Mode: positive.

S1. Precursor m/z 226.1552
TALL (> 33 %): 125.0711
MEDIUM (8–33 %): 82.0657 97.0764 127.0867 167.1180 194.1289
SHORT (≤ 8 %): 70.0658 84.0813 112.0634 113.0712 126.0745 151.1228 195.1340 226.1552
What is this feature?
Small ions: 127.0867 C6H11N2O+, 125.0711 C6H9N2O+, 113.0712 C5H9N2O+, 97.0764 C5H9N2+, 84.0813 C5H10N+, 82.0657 C5H8N+. RT = 3.3 min

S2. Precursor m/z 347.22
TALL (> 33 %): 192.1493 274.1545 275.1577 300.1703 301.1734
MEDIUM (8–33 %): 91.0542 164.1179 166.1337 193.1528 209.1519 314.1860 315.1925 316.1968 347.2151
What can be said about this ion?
Small ions: 166.1337 C9H16N3+, 164.1179 C9H14N3+, 91.0542 C7H7+. RT = 3.3 min

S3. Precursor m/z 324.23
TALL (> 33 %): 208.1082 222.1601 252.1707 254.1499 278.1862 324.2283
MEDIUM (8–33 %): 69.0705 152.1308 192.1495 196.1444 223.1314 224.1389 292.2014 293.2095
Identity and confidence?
Small ions: 69.0705 C5H9+. RT = 3.3 min

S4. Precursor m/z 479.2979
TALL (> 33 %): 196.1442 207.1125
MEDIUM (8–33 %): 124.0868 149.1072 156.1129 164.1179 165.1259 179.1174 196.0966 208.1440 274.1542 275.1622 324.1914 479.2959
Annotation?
Small ions: 164.1179 C9H14N3+, 156.1129 C7H14N3O+, 149.1072 C9H13N2+, 124.0868 C6H10N3+. RT = 3.3 min

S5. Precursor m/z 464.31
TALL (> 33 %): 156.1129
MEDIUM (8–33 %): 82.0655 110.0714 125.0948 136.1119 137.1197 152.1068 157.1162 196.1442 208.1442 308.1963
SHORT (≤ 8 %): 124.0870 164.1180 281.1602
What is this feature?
Small ions: 164.1180 C9H14N3+, 156.1129 C7H14N3O+, 136.1119 C9H14N+, 124.0870 C6H10N3+, 110.0714 C5H8N3+, 82.0655 C5H8N+. RT = 3.3 min

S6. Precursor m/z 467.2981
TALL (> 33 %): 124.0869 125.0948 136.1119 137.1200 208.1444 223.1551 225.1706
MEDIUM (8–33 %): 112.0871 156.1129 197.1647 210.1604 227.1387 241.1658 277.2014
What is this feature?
Small ions: 156.1129 C7H14N3O+, 136.1119 C9H14N+, 124.0869 C6H10N3+, 112.0871 C5H10N3+. RT = 3.3 min

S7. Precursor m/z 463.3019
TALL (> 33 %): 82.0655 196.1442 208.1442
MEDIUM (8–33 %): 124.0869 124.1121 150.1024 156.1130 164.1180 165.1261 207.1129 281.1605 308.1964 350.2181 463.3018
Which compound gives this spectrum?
Small ions: 164.1180 C9H14N3+, 156.1130 C7H14N3O+, 150.1024 C8H12N3+, 124.1121 C8H14N+, 124.0869 C6H10N3+, 82.0655 C5H8N+. RT = 3.3 min

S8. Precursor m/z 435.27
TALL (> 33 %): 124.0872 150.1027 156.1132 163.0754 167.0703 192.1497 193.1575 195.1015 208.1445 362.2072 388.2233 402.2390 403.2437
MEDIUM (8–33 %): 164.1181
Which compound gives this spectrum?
Small ions: 164.1181 C9H14N3+, 156.1132 C7H14N3O+, 150.1027 C8H12N3+, 124.0872 C6H10N3+. RT = 3.3 min

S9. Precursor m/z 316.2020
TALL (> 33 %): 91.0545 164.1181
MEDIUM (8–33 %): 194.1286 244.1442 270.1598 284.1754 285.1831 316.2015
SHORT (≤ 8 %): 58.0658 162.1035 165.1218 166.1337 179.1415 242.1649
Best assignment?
Small ions: 166.1337 C9H16N3+, 164.1181 C9H14N3+, 91.0545 C7H7+, 58.0658 C3H8N+. RT = 3.3 min

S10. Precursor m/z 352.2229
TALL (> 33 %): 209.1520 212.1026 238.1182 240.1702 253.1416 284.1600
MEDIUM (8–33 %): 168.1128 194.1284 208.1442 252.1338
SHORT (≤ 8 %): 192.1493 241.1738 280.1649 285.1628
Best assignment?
Small ions: 168.1128 C8H14N3O+. RT = 3.3 min

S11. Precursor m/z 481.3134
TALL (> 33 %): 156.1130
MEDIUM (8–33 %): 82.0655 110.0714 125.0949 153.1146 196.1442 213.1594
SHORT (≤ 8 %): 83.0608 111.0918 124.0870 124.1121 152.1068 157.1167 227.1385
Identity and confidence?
Small ions: 156.1130 C7H14N3O+, 124.1121 C8H14N+, 110.0714 C5H8N3+, 83.0608 C4H7N2+, 82.0655 C5H8N+. RT = 3.3 min

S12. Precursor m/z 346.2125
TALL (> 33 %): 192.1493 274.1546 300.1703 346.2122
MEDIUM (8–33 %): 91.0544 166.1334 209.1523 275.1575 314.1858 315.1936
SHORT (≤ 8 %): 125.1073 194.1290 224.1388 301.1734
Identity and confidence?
Small ions: 166.1334 C9H16N3+, 125.1073 C7H13N2+, 91.0544 C7H7+. RT = 3.3 min

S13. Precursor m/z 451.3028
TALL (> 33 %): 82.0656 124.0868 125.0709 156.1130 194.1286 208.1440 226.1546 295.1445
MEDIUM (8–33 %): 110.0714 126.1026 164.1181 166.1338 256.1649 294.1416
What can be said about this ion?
Small ions: 166.1338 C9H16N3+, 164.1181 C9H14N3+, 156.1130 C7H14N3O+, 126.1026 C6H12N3+, 124.0868 C6H10N3+, 110.0714 C5H8N3+, 82.0656 C5H8N+. RT = 3.3 min

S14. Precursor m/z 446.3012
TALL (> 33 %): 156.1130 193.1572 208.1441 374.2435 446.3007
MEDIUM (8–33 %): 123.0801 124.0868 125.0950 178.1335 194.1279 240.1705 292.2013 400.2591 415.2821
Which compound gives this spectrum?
Small ions: 156.1130 C7H14N3O+, 124.0868 C6H10N3+. RT = 3.3 min

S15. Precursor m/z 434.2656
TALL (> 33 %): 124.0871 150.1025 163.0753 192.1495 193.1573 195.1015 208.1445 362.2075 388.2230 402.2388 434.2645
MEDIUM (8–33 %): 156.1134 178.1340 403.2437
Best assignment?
Small ions: 156.1134 C7H14N3O+, 150.1025 C8H12N3+, 124.0871 C6H10N3+. RT = 3.3 min

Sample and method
Source: Euphorbiaceae
Acquired on: Q-Exactive Plus
Preparation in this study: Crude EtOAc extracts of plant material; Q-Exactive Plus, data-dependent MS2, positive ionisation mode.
Sample: extract: ethyl acetate; setting: New Caledonia; method: Q-Exactive Plus, ddMS2, positive mode; material: plant crude extract
Study: New Caledonian Euphorbiaceae part1
Tags: euphorbiaceae, new-caledonia
